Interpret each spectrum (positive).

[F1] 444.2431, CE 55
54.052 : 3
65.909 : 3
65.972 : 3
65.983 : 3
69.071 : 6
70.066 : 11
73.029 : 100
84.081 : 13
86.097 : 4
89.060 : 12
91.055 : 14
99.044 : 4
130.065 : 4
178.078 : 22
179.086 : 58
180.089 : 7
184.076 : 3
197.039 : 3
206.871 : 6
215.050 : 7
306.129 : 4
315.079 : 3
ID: Ion C18H38NO11+, likely [M+NH4]+ of C18H34O11; structure open. Likely class: Carboxylic acids and derivatives. A better scan would help confirm this. Eluted at 5.6 min.
Fragment ions: 179.086: C14H11+ | 178.078: C14H10+• | 91.055: C7H7+ | 89.060: C4H9O2+ | 73.029: C3H5O2+ | 69.071: C5H9+
Possible structures for C18H34O11 [M+NH4]+ (probability): O=C(O)CCOCCOCCOCCOCCOCCOCCOCCC(=O)O: 11% | O=COCCOCCOCCOCCOCCOCCOCCOCCOC=O (in silico): 10% | none of these: 79%

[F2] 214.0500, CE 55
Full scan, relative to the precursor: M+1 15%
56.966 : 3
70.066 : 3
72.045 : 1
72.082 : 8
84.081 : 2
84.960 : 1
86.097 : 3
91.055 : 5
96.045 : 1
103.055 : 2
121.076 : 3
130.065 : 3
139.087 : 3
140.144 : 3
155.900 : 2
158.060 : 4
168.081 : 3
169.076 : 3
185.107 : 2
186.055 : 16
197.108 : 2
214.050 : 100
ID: Ion C12H8NO3+, likely [M+H]+ of C12H7NO3; structure open. Eluted at 5.7 min.

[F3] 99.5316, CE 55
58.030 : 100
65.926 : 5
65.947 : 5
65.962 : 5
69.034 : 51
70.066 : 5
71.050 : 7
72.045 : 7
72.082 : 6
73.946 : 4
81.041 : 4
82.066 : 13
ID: No confident match or formula. The spectrum may be mixed. Eluted at 5.7 min.

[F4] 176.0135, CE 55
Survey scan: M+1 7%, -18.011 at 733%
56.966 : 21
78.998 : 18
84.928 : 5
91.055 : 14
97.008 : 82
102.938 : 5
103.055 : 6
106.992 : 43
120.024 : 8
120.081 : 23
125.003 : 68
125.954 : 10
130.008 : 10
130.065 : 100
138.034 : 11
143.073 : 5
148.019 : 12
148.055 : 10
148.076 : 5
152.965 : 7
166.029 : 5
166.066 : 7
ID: Losses from the precursor: CO to 148.019, CH2O2 to 130.008. Eluted at 5.6 min.

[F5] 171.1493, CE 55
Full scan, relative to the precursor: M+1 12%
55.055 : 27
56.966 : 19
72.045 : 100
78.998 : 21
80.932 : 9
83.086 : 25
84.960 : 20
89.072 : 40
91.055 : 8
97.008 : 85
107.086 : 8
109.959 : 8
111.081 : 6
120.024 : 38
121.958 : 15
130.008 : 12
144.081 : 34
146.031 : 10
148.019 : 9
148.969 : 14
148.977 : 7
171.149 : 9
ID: Ion C9H19N2O+, likely [M+H]+ of C9H18N2O; structure open. Some main peaks are unassigned, so the spectrum may be mixed. Eluted at 5.6 min.

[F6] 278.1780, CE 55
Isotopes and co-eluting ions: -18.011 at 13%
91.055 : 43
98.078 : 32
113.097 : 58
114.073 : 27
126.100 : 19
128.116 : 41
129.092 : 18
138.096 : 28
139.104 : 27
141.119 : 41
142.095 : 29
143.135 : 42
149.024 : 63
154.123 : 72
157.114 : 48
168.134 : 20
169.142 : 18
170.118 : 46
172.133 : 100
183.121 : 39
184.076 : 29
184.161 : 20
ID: Small ions: 129.092 C7H13O2+. Eluted at 5.7 min.

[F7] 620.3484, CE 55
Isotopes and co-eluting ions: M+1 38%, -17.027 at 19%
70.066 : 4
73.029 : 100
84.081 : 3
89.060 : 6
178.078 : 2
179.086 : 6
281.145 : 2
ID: Small ions: 89.060 C4H9O2+, 73.029 C3H5O2+. Formula candidates: C39H46N3O4+ (75% of fragment height). Eluted at 5.7 min.

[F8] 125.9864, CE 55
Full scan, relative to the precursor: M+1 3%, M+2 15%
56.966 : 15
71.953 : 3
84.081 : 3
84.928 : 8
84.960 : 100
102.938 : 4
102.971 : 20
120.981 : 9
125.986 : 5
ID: Reads as calcium adduct ion (CaC3H4NO2+). Eluted at 5.7 min.

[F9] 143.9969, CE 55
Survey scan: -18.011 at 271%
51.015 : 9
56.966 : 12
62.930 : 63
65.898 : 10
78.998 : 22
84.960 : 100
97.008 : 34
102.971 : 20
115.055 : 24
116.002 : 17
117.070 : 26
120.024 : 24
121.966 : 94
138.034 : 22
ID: Losses from the precursor: CO to 116.002. Eluted at 5.6 min.

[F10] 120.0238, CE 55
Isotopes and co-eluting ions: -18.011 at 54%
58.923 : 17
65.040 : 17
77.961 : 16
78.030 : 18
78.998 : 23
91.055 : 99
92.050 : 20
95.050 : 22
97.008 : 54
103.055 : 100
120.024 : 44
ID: Not annotated. Eluted at 5.7 min.

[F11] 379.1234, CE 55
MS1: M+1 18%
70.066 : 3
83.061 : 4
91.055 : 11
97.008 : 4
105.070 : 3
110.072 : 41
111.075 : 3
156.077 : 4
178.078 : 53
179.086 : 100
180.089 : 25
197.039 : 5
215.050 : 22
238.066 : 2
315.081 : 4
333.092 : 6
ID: Small ions: 110.072 C5H8N3+, 91.055 C7H7+. Eluted at 5.7 min.

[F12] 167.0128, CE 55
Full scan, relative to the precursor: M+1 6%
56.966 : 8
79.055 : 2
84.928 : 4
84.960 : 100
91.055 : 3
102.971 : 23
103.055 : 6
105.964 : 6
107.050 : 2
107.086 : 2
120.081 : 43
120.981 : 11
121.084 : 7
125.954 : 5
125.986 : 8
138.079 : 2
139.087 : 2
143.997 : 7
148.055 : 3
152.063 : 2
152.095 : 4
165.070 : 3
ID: Unassigned. Eluted at 5.6 min.

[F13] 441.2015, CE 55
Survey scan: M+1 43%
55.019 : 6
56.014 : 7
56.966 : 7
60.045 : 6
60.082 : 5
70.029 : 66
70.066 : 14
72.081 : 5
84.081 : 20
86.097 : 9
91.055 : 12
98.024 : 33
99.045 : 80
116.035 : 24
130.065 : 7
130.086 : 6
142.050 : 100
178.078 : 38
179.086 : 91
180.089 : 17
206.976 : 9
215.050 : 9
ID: Best ion formula, uncertain: C24H29N2O6+. Eluted at 5.6 min.
Fragment ions: 179.086: C14H11+ | 178.078: C14H10+• | 142.050: C6H8NO3+ | 130.086: C6H12NO2+ | 130.065: C9H8N+ | 116.035: C4H6NO3+ | 99.045: C5H7O2+ | 98.024: C4H4NO2+ | 91.055: C7H7+ | 86.097: C5H12N+ | 84.081: C5H10N+ | 72.081: C4H10N+ | 70.066: C4H8N+ | 70.029: C3H4NO+ | 60.082: C3H10N+ | 60.045: C2H6NO+ | 56.014: C2H2NO+ | 55.019: C3H3O+
Possible structures for C24H29N2O6 [M]+ (probability): C[N+](C)(C)CCOC(=O)CCNC(=O)OC(=O)OCC1c2ccccc2-c2ccccc21 (in silico): 15% | none of these: 85%

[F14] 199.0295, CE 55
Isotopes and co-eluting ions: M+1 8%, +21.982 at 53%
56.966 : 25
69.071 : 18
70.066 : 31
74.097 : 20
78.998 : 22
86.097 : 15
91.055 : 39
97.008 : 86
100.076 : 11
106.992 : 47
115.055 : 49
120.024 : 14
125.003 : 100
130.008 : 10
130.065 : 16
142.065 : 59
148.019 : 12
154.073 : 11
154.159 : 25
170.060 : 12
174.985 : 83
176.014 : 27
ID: No annotation. Eluted at 5.8 min.

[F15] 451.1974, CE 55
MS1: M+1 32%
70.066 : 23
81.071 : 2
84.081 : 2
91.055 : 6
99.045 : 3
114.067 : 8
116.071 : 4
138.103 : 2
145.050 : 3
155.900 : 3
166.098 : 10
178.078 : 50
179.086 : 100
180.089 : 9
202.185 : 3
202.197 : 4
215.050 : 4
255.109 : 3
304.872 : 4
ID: Best ion formula, uncertain: C24H27N4O5+. Likely class: Fluorenes. Eluted at 5.6 min.
Fragment ions: 179.086: C14H11+ | 178.078: C14H10+• | 166.098: C8H12N3O+ | 114.067: C4H8N3O+ | 91.055: C7H7+ | 70.066: C4H8N+

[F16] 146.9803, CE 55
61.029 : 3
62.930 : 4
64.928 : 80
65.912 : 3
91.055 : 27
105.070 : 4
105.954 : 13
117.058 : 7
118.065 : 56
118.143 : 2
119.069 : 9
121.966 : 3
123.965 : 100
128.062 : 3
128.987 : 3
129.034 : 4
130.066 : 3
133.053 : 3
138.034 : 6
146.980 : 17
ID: Reads as inorganic or metal-containing ion. Eluted at 5.7 min.

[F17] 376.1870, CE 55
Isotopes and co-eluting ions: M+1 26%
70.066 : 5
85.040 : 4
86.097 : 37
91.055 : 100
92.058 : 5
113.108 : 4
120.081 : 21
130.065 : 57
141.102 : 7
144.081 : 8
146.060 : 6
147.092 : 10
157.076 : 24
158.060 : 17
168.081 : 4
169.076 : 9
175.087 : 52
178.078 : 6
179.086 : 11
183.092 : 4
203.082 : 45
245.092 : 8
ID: Ion C19H26N3O5+, likely [M+H]+ of C19H25N3O5; structure open. Likely class: Carboxylic acids and derivatives. Eluted at 5.7 min.
Fragment ions: 245.092: C13H13N2O3+ | 203.082: C11H11N2O2+ | 183.092: C12H11N2+ | 179.086: C14H11+ | 175.087: C10H11N2O+ | 169.076: C11H9N2+ | 158.060: C10H8NO+ | 157.076: C10H9N2+ | 147.092: C9H11N2+ | 146.060: C9H8NO+ | 144.081: C10H10N+ | 141.102: C7H13N2O+ | 130.065: C9H8N+ | 120.081: C8H10N+ | 113.108: C6H13N2+ | 91.055: C7H7+ | 86.097: C5H12N+ | 85.040: C3H5N2O+ | 70.066: C4H8N+

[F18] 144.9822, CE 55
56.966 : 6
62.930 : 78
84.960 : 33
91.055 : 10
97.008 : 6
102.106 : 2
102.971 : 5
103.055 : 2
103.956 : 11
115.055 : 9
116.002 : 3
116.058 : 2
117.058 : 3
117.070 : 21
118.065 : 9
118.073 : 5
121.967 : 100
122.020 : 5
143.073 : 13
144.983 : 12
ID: Reads as inorganic or metal-containing ion. Eluted at 5.7 min.

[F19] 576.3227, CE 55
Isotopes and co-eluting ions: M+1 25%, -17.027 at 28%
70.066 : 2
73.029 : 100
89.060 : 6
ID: Formula candidates: C24H50NO14+ (77% of fragment height). The first would be C24H46O14 as [M+NH4]+. Under C24H50NO14+: main product ions: 89.060 C4H9O2+, 73.029 C3H5O2+. Eluted at 5.7 min.

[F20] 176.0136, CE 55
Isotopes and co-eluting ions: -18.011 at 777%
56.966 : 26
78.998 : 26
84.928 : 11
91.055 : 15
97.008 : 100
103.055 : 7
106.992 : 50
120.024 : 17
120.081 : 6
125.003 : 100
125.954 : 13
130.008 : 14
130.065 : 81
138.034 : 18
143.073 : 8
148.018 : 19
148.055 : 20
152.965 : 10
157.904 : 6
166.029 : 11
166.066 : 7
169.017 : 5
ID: Losses from the precursor: CO to 148.018, CH2O2 to 130.008. Eluted at 5.8 min.

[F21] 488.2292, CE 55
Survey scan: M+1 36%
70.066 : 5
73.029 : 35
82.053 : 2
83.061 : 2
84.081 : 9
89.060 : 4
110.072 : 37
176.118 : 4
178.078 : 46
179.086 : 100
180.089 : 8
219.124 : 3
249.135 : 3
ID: Small ions: 110.072 C5H8N3+, 84.081 C5H10N+, 73.029 C3H5O2+. Formula candidates: C27H30N5O4+ (96% of fragment height). Eluted at 5.7 min.

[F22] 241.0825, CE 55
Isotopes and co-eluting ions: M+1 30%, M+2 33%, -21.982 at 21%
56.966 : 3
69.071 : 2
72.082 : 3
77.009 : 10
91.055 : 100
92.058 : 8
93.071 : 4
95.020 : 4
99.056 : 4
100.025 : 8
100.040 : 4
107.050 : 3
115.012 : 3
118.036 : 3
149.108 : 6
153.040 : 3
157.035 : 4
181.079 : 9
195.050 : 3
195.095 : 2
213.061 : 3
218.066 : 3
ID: Small ions: 91.055 C7H7+. Eluted at 5.7 min.

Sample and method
Organism: Bacteroides thetaiotaomicron
MS platform: Thermo Q-Exactive HF
Time: 24 h
Treatment: 13C-labelled inulin tracer
Method: Fmoc-derivatization-LC-HRMS
Material: microbial cells
Strain: ATCC 29148
Sample: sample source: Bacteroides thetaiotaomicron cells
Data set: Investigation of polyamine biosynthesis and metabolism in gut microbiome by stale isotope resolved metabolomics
